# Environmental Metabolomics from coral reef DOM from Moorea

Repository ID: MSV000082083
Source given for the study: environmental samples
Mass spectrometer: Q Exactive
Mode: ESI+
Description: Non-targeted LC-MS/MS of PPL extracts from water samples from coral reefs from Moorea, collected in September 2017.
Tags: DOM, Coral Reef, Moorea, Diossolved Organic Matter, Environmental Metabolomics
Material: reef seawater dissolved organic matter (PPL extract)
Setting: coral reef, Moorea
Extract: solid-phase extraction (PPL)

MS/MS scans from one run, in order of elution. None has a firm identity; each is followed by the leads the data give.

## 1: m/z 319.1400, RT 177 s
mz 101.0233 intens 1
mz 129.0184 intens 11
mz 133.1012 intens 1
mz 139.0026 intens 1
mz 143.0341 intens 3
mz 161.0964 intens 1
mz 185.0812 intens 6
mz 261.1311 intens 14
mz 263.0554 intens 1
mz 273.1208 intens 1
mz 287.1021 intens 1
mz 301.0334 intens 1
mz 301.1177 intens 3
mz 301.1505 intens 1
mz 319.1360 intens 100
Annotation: By mass alone: 143.0341 C6H7O4+, 129.0184 C5H5O4+. No formula scored well. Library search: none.

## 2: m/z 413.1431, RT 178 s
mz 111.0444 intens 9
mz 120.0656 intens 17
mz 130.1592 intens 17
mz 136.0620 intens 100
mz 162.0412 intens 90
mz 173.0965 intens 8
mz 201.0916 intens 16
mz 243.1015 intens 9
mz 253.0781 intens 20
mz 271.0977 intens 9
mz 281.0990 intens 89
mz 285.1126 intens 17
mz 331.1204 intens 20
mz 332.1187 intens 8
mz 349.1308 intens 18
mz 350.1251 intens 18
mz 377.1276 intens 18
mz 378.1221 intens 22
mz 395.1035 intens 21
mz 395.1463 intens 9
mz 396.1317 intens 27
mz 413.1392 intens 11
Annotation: Tentatively N6-Threonylcarbamoyladenosine, CC(O)C(NC(=O)Nc1ncnc2c1ncn2C1OC(CO)C(O)C1O)C(=O)O or a related isomer (C15H20N6O8, [M+H]+). A better scan would help confirm this.
Fragment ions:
  m/z 111.0444 C6H7O2+
  m/z 120.0656 C4H10NO3+
  m/z 136.0620 C5H6N5+
  m/z 162.0412 C6H4N5O+
  m/z 253.0781 C6H13N4O7+
  m/z 413.1392 C15H21N6O8+ precursor
Structure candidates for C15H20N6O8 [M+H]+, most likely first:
  0.10 N6-Threonylcarbamoyladenosine, CC(O)C(NC(=O)Nc1ncnc2c1ncn2C1OC(CO)C(O)C1O)C(=O)O
  0.90 not listed

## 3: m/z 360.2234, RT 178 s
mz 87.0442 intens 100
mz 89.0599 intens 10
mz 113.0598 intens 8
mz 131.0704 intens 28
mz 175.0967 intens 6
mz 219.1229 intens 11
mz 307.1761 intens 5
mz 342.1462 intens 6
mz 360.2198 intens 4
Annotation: Tentative composition C14H34NO9+. This ion alone may not settle the call.
Fragment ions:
  m/z 87.0442 C4H7O2+
  m/z 89.0599 C4H9O2+
  m/z 113.0598 C6H9O2+
  m/z 131.0704 C6H11O3+
  m/z 175.0967 C8H15O4+
  m/z 307.1761 C14H27O7+ (loss of 2 H2O + NH3)
  m/z 360.2198 C14H34NO9+ precursor

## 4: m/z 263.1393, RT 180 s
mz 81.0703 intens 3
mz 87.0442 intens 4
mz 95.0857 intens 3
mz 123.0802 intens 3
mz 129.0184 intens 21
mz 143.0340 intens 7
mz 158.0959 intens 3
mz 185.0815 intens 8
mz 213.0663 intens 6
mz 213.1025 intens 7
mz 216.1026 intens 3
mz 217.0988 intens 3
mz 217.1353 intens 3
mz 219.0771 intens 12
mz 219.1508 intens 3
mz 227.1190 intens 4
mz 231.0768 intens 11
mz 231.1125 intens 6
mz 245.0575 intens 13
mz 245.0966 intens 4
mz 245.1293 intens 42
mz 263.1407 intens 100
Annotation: Ion C14H19N2O3+, likely [M+H]+ of C14H18N2O3; structure open.

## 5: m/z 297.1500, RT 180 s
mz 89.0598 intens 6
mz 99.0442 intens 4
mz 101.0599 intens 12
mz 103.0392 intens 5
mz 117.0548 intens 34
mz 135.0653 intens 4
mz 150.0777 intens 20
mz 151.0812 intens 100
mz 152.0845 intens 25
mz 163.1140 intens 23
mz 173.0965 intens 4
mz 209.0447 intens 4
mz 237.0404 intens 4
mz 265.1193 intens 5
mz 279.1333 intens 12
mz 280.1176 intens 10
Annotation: By mass alone: 150.0777 C6H8N5+, 117.0548 C5H9O3+, 103.0392 C4H7O3+, 101.0599 C5H9O2+, 89.0598 C4H9O2+. No formula scored well. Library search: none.

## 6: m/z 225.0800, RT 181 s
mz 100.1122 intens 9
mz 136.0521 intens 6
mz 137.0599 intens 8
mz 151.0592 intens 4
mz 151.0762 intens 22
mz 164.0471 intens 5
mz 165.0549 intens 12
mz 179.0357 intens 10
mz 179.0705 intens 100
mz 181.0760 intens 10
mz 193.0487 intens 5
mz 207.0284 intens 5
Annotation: No formula scored well. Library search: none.

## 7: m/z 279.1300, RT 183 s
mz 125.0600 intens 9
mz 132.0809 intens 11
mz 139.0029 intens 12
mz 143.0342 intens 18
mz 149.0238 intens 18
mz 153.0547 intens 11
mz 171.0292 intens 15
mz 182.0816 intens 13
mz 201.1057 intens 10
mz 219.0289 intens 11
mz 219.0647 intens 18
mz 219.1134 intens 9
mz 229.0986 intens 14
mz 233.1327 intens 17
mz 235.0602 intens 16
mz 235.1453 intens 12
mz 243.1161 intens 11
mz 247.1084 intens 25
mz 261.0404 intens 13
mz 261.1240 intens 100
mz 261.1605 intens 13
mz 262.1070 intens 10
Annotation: By mass alone: 153.0547 C8H9O3+, 143.0342 C6H7O4+, 125.0600 C7H9O2+. No formula scored well. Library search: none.

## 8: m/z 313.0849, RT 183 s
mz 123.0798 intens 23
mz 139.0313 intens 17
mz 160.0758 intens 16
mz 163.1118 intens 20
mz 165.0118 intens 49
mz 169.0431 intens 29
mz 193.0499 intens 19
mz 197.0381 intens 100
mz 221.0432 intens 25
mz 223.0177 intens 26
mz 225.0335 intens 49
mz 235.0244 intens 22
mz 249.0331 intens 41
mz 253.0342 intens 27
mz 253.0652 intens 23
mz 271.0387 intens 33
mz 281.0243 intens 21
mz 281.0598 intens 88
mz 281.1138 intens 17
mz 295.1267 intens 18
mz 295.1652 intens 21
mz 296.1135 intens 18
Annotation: Reads as calcium adduct ion (CaC7H21N4O5S+).

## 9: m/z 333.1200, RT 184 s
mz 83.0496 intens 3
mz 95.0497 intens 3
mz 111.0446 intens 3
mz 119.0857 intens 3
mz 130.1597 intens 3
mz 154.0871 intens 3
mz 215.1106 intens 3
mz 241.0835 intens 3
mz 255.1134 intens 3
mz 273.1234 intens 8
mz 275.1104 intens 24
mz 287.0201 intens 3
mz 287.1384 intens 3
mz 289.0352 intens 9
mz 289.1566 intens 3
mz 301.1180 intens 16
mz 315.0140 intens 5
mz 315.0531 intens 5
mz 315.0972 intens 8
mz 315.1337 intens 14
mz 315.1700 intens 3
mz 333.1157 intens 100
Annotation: By mass alone: 130.1597 C8H20N+, 119.0857 C9H11+, 111.0446 C6H7O2+, 95.0497 C6H7O+, 83.0496 C5H7O+. No formula scored well. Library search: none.

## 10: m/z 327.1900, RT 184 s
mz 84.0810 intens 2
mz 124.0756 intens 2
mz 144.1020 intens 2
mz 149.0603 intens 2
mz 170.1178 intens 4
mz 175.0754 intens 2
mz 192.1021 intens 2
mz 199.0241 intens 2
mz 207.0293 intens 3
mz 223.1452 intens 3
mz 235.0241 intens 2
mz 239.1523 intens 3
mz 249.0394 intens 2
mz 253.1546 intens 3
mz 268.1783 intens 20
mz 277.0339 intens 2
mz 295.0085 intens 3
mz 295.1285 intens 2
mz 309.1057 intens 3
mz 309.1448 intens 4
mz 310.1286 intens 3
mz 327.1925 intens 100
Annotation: By mass alone: 170.1178 C9H16NO2+, 144.1020 C7H14NO2+, 124.0756 C7H10NO+, 84.0810 C5H10N+. No formula scored well. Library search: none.

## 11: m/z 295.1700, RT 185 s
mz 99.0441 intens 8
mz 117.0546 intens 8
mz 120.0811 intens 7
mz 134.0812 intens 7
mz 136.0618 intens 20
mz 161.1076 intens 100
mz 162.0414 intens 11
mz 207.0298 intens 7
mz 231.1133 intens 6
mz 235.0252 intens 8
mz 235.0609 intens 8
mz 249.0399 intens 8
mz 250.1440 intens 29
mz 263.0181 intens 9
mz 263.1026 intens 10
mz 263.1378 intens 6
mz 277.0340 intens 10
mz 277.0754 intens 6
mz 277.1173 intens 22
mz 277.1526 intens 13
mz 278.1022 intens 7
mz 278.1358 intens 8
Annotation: By mass alone: 161.1076 C10H13N2+, 136.0618 C5H6N5+, 134.0812 C5H12NO3+, 120.0811 C8H10N+, 117.0546 C5H9O3+, 99.0441 C5H7O2+. Possible markers: 136.0618 (protonated adenine). No formula scored well. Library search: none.

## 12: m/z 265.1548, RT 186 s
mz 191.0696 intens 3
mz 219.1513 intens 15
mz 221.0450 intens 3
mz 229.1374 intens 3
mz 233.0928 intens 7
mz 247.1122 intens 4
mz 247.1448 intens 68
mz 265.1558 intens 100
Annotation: The ion is C14H21N2O3+. A better scan would help confirm this.
Fragment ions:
  m/z 191.0696 C11H11O3+ (loss of C3H10N2)
  m/z 247.1448 C14H19N2O2+ (loss of H2O)
  m/z 265.1558 C14H21N2O3+ precursor

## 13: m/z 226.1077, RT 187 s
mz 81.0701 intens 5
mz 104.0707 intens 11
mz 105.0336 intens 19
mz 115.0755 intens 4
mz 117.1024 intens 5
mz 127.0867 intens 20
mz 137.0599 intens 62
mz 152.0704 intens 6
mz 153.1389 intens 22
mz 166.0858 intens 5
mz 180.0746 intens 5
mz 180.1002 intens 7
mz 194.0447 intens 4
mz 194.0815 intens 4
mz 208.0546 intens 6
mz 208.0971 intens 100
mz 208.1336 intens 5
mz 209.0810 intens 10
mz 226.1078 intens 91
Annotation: Ion C11H16NO4+, likely [M+H]+ of C11H15NO4; structure open.
Fragment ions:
  m/z 81.0701 C6H9+
  m/z 104.0707 C4H10NO2+
  m/z 105.0336 C7H5O+
  m/z 115.0755 C6H11O2+
  m/z 137.0599 C8H9O2+ (loss of C3H7NO2)
  m/z 152.0704 C8H10NO2+ (loss of C3H6O2)
  m/z 166.0858 C9H12NO2+ (loss of C2H4O2)
  m/z 194.0815 C10H12NO3+ (loss of CH4O)
  m/z 208.0971 C11H14NO3+ (loss of H2O)
  m/z 209.0810 C11H13O4+ (loss of NH3)
  m/z 226.1078 C11H16NO4+ precursor

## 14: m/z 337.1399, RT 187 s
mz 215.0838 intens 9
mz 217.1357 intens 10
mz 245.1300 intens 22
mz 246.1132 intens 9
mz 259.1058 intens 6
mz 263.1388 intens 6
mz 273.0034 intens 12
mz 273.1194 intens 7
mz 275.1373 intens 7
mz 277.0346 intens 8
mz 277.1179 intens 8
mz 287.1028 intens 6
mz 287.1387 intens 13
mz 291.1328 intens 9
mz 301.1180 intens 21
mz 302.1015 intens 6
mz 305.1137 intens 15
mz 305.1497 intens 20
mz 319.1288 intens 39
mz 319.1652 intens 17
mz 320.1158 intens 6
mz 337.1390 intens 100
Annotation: Ion C16H21N2O6+, likely [M+H]+ of C16H20N2O6; structure open.

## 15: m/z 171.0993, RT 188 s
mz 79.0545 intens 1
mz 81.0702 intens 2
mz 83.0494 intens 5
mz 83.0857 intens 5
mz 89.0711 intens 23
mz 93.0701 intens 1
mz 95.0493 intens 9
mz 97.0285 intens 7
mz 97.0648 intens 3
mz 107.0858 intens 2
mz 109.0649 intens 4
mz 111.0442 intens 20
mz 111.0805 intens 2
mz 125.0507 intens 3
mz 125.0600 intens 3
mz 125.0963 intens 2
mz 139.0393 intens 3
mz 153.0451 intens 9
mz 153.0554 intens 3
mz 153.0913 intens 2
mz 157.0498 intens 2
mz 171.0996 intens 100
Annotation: The ion is C7H16NaO3+. This ion alone may not settle the call.
